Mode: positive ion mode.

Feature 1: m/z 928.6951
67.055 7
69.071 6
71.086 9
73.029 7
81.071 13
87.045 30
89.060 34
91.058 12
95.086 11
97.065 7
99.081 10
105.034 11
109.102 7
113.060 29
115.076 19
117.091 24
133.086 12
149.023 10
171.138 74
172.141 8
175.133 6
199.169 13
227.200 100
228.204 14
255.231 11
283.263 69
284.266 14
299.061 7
Small ions: 89.060 C4H9O2+, 87.045 C4H7O2+, 81.071 C6H9+, 73.029 C3H5O2+, 71.086 C5H11+, 69.071 C5H9+, 67.055 C5H7+. Observed at 2664 s.

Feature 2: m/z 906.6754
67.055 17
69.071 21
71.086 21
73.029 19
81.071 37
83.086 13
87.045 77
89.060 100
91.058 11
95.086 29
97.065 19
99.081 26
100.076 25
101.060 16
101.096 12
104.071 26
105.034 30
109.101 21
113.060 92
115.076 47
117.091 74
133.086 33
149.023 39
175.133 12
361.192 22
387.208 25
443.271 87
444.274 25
Small ions: 104.071 C4H10NO2+, 89.060 C4H9O2+, 87.045 C4H7O2+, 83.086 C6H11+, 81.071 C6H9+, 73.029 C3H5O2+, 71.086 C5H11+, 69.071 C5H9+, 67.055 C5H7+. Observed at 2664 s.

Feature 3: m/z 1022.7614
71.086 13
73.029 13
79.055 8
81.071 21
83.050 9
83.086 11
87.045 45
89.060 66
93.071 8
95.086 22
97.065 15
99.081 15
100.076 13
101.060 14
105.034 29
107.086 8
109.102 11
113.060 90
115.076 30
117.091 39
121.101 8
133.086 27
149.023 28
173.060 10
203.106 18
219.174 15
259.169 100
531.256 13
Small ions: 89.060 C4H9O2+, 87.045 C4H7O2+, 83.086 C6H11+, 81.071 C6H9+, 79.055 C6H7+, 73.029 C3H5O2+, 71.086 C5H11+. Observed at 2668 s.

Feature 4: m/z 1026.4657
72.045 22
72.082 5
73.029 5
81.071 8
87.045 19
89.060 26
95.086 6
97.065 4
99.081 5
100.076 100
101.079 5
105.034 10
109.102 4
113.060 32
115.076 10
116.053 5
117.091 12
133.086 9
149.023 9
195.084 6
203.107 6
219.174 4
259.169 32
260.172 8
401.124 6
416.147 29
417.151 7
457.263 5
Small ions: 89.060 C4H9O2+, 87.045 C4H7O2+, 81.071 C6H9+, 73.029 C3H5O2+, 72.082 C4H10N+, 72.045 C3H6NO+. Observed at 2669 s.

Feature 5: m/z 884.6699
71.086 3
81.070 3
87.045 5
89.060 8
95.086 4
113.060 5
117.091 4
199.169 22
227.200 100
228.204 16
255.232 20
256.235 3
Likely formula C46H90O14 ([M+NH4]+, ion C46H94NO14+). Confidence 0.93. Observed at 2671 s.
Possible structures for C46H90O14 [M+NH4]+ (probability): CCCCCCCCCCCC(=O)OCCOCCOCCOCCOCCOCCOCCOCCOCCOCCOCCOC(=O)CCCCCCCCCCC, p=0.30 | CCCCCCCCCCCCCC(=O)OCCOCCOCCOCCOCCOCCOCCOCCOCCOCCOCCOC(=O)CCCCCCCCC (in silico), p=0.08 | not listed, p=0.62
Assigned peaks: 255.232 C16H31O2+ | 227.200 C14H27O2+ | 199.169 C12H23O2+ | 113.060 C6H9O2+ | 89.060 C4H9O2+ | 87.045 C4H7O2+

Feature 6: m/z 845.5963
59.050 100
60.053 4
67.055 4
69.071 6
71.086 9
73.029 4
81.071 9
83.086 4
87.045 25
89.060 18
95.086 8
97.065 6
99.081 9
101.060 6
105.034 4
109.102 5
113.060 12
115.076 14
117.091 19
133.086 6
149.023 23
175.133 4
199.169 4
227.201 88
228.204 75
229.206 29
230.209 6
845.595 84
Best ion formula, uncertain: C44H86NaO13+. Another ion of the same compound would help confirm this. Confidence 0.55. Observed at 2671 s.
Assigned peaks: 845.595 C44H86NaO13+ (precursor) | 227.201 C14H27O2+ | 117.091 C6H13O2+ | 115.076 C6H11O2+ | 113.060 C6H9O2+ | 109.102 C8H13+ | 105.034 C7H5O+ | 101.060 C5H9O2+ | 99.081 C6H11O+ | 97.065 C6H9O+ | 95.086 C7H11+ | 87.045 C4H7O2+ | 83.086 C6H11+ | 81.071 C6H9+ | 73.029 C3H5O2+ | 71.086 C5H11+ | 69.071 C5H9+ | 67.055 C5H7+ | 59.050 C3H7O+

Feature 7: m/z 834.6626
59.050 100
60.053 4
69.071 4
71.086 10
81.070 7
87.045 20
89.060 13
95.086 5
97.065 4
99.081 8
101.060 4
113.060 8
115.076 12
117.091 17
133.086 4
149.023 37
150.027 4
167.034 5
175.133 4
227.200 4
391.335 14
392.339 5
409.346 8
Small ions: 89.060 C4H9O2+, 87.045 C4H7O2+, 81.070 C6H9+, 71.086 C5H11+, 59.050 C3H7O+. Observed at 2674 s.

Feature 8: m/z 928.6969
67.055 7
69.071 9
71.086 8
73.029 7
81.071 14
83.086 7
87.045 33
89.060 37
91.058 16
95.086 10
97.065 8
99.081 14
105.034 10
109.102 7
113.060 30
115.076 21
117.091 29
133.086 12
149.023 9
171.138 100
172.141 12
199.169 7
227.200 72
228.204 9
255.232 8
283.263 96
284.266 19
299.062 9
Small ions: 89.060 C4H9O2+, 87.045 C4H7O2+, 83.086 C6H11+, 81.071 C6H9+, 73.029 C3H5O2+, 71.086 C5H11+, 69.071 C5H9+, 67.055 C5H7+. Observed at 2675 s.

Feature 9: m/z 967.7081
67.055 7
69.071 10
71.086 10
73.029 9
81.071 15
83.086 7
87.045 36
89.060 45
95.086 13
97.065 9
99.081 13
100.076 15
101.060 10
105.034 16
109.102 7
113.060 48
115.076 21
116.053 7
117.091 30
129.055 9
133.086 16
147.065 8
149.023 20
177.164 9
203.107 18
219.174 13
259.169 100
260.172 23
Small ions: 89.060 C4H9O2+, 87.045 C4H7O2+, 83.086 C6H11+, 81.071 C6H9+, 73.029 C3H5O2+, 71.086 C5H11+, 69.071 C5H9+, 67.055 C5H7+. Observed at 2679 s.

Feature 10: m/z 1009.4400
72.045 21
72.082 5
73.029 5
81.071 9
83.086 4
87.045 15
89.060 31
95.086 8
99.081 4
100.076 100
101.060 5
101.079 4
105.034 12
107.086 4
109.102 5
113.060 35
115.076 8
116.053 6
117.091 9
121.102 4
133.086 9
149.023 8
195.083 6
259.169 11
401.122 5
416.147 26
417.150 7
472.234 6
Small ions: 89.060 C4H9O2+, 87.045 C4H7O2+, 81.071 C6H9+, 73.029 C3H5O2+, 72.082 C4H10N+, 72.045 C3H6NO+. Observed at 2680 s.

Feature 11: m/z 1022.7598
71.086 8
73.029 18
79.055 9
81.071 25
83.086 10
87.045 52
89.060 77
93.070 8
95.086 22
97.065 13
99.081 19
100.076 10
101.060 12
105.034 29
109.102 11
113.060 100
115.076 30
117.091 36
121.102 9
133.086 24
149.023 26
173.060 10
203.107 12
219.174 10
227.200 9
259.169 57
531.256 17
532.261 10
Small ions: 89.060 C4H9O2+, 87.045 C4H7O2+, 83.086 C6H11+, 81.071 C6H9+, 79.055 C6H7+, 73.029 C3H5O2+, 71.086 C5H11+. Observed at 2682 s.

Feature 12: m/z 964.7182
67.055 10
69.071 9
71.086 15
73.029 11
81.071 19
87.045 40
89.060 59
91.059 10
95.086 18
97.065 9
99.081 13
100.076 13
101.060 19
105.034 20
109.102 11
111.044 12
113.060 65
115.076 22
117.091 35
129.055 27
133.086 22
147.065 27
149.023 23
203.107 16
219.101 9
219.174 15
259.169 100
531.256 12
Small ions: 89.060 C4H9O2+, 87.045 C4H7O2+, 81.071 C6H9+, 73.029 C3H5O2+, 71.086 C5H11+, 69.071 C5H9+, 67.055 C5H7+. Observed at 2683 s.

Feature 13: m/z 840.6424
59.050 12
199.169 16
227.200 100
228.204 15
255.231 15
[M+NH4]+ of C44H86O13; a weak lead is CCCCCCCCCCCC(=O)OCCOCCOCCOCCOCCOCCOCCOCCOCCOCCOC(=O)CCCCCCCCCCC or something close to it. Confidence 0.51. Observed at 2683 s.
Possible structures for C44H86O13 [M+NH4]+ (probability): CCCCCCCCCCCC(=O)OCCOCCOCCOCCOCCOCCOCCOCCOCCOCCOC(=O)CCCCCCCCCCC, p=0.39 | CCCCCCCCCCCCCC(=O)OCCOCCOCCOCCOCCOCCOCCOCCOCCOCCOC(=O)CCCCCCCCC (in silico), p=0.07 | not listed, p=0.54
Assigned peaks: 255.231 C16H31O2+ | 227.200 C14H27O2+ | 199.169 C12H23O2+ | 59.050 C3H7O+

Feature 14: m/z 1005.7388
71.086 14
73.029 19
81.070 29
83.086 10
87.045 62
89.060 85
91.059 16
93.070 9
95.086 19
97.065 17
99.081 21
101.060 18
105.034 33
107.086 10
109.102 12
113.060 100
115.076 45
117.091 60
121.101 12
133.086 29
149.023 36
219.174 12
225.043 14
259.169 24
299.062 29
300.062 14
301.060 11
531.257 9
Small ions: 89.060 C4H9O2+, 87.045 C4H7O2+, 83.086 C6H11+, 81.070 C6H9+, 73.029 C3H5O2+, 71.086 C5H11+. Observed at 2683 s.

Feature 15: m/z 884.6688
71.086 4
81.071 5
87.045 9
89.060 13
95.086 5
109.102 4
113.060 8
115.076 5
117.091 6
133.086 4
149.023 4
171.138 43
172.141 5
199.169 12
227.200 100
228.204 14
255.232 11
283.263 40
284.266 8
Likely formula C46H90O14 ([M+NH4]+, ion C46H94NO14+). Confidence 0.87. Observed at 2683 s.
Possible structures for C46H90O14 [M+NH4]+ (probability): CCCCCCCCCCCC(=O)OCCOCCOCCOCCOCCOCCOCCOCCOCCOCCOCCOC(=O)CCCCCCCCCCC, p=0.30 | CCCCCCCCCCCCCC(=O)OCCOCCOCCOCCOCCOCCOCCOCCOCCOCCOCCOC(=O)CCCCCCCCC (in silico), p=0.08 | not listed, p=0.62
Assigned peaks: 283.263 C18H35O2+ | 255.232 C16H31O2+ | 227.200 C14H27O2+ | 199.169 C12H23O2+ | 171.138 C10H19O2+ | 117.091 C6H13O2+ | 115.076 C6H11O2+ | 113.060 C6H9O2+ | 95.086 C7H11+ | 89.060 C4H9O2+ | 87.045 C4H7O2+ | 81.071 C6H9+

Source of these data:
Source: Theonella swinhoei
Instrument: Q Exactive
Strain: yellow chemotype
Dataset: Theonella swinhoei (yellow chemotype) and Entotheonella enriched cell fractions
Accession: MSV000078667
